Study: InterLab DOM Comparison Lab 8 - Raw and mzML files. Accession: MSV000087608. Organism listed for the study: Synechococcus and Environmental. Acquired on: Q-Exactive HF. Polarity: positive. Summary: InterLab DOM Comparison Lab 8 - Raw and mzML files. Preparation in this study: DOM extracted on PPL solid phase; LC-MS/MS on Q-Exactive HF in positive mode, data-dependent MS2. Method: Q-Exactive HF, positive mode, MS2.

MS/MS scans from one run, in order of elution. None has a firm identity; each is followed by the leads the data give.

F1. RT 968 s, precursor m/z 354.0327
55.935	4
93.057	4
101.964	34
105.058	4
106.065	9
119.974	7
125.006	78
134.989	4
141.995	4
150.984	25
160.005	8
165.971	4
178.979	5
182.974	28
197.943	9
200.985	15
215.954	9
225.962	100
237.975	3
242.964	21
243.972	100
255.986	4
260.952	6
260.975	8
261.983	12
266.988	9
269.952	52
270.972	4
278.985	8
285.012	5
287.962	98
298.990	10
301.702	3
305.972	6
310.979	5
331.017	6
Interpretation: Likely inorganic or metal-containing ion. Confidence 0.80.

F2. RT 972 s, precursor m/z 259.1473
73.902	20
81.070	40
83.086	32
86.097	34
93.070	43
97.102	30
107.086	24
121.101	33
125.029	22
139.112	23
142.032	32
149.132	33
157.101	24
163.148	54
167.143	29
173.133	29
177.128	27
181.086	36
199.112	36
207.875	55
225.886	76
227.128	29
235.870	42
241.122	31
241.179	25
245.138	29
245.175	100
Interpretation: Fragments with one fitting formula: 163.148 C12H19+, 149.132 C11H17+, 139.112 C9H15O+, 121.101 C9H13+, 107.086 C8H11+, 97.102 C7H13+, 93.070 C7H9+, 86.097 C5H12N+, 81.070 C6H9+. Often a marker: 86.097 (leucine or isoleucine immonium); isomers are possible.

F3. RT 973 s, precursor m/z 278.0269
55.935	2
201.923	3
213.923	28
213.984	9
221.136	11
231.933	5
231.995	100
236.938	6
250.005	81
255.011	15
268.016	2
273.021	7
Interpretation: Likely metal adduct ion. Confidence 0.59.

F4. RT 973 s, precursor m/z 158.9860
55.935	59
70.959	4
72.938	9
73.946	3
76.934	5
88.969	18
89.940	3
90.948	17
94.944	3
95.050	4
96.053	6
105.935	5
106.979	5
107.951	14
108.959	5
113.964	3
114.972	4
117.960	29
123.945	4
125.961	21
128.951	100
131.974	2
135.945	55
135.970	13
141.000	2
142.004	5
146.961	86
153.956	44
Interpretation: Likely inorganic or metal-containing ion. Confidence 0.80.

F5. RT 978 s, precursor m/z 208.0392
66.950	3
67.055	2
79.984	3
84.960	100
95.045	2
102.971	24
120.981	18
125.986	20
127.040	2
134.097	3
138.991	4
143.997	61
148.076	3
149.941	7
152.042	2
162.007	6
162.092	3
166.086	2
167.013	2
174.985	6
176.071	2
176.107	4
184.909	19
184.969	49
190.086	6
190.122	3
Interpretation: Probably not a sample metabolite as such: calcium adduct ion, CaC7H10N3O2+. Confidence 0.66.

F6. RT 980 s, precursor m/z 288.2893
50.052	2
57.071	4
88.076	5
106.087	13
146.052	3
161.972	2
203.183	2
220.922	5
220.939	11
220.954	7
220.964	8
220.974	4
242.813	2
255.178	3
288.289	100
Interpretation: Composition C17H38NO2+; not identified further.

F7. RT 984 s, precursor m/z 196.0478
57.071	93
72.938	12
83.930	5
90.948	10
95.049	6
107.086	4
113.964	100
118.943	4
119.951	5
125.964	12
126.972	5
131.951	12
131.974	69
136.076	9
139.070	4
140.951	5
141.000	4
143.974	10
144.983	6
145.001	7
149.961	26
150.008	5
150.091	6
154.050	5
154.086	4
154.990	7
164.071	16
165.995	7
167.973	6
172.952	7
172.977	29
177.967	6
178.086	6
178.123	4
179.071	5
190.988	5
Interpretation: Unknown.

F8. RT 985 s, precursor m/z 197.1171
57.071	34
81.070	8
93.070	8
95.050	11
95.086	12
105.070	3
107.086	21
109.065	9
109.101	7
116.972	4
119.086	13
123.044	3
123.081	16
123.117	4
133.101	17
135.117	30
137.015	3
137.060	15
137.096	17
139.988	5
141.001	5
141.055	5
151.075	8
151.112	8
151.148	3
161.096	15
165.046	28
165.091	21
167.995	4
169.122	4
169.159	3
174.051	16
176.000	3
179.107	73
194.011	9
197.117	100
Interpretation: Likely Loliolide, CC1(C)CC(O)CC2(C)OC(=O)C=C12 or a close isomer (C11H16O3, [M+H]+). Class: Benzofurans. Confidence 0.75.
Peak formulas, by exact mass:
197.117 C11H17O3+ precursor
179.107 C11H15O2+ (loss of H2O)
169.122 C10H17O2+ (loss of CO)
165.091 C10H13O2+ (loss of CH4O)
161.096 C11H13O+ (loss of 2 H2O)
151.112 C10H15O+ (loss of CH2O2)
151.075 C9H11O2+ (loss of C2H6O)
141.055 C7H9O3+ (loss of C4H8)
137.096 C9H13O+ (loss of C2H4O2)
137.060 C8H9O2+ (loss of C3H8O)
135.117 C10H15+ (loss of CH2O3)
133.101 C10H13+ (loss of CH2O2 + H2O)
123.117 C9H15+ (loss of C2H2O3)
123.081 C8H11O+ (loss of C3H6O2)
123.044 C7H7O2+ (loss of C4H10O)
119.086 C9H11+ (loss of C2H6O3)
109.101 C8H13+ (loss of C3H4O3)
109.065 C7H9O+ (loss of C4H8O2)
107.086 C8H11+ (loss of C3H6O3)
105.070 C8H9+ (loss of C3H8O3)
95.086 C7H11+
95.050 C6H7O+
93.070 C7H9+
81.070 C6H9+
57.071 C4H9+
Chance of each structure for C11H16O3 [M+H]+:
Loliolide, CC1(C)CC(O)CC2(C)OC(=O)C=C12, p=0.39
something else, p=0.61

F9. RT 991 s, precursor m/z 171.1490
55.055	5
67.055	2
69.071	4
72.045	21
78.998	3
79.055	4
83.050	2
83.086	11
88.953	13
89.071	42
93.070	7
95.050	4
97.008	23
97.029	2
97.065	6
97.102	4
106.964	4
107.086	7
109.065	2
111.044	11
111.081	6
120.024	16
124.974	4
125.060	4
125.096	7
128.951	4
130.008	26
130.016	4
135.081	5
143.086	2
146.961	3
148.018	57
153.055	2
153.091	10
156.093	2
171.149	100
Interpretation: Tentative composition C9H19N2O+. This spectrum alone may not be enough to confirm it.

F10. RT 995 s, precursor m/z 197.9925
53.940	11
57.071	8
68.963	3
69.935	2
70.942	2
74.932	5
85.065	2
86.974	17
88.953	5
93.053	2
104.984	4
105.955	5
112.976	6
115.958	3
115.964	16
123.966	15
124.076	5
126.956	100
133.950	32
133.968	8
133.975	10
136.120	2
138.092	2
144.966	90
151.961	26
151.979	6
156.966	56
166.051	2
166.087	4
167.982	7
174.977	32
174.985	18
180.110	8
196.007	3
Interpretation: Likely inorganic or metal-containing ion. Confidence 0.80.

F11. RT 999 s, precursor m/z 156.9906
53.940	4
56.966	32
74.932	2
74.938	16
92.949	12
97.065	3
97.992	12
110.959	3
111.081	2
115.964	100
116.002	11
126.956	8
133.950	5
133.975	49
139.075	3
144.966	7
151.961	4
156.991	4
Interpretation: Likely inorganic or metal-containing ion. Confidence 0.80.

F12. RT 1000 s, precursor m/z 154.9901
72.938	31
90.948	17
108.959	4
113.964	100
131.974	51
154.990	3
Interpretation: Likely inorganic or metal-containing ion. Confidence 0.80.

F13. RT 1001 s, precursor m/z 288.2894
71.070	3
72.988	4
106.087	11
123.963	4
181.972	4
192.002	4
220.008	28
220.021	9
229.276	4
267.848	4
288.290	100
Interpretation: Tentative composition C17H38NO2+.

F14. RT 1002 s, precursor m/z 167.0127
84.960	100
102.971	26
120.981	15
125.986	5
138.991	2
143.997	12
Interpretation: Likely inorganic or metal-containing ion. Confidence 0.80.

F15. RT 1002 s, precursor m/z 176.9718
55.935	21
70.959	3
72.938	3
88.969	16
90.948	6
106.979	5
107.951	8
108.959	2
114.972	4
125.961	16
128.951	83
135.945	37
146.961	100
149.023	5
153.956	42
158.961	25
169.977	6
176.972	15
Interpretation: Likely inorganic or metal-containing ion. Confidence 0.80.

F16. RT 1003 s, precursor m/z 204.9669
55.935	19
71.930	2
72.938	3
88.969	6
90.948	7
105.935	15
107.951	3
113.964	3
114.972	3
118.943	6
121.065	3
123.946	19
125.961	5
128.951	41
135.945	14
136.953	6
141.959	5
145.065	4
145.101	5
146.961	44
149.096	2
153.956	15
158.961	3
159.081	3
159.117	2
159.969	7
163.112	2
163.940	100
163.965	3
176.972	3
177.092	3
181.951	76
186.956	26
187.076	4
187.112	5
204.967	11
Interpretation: Likely inorganic or metal-containing ion. Confidence 0.80.
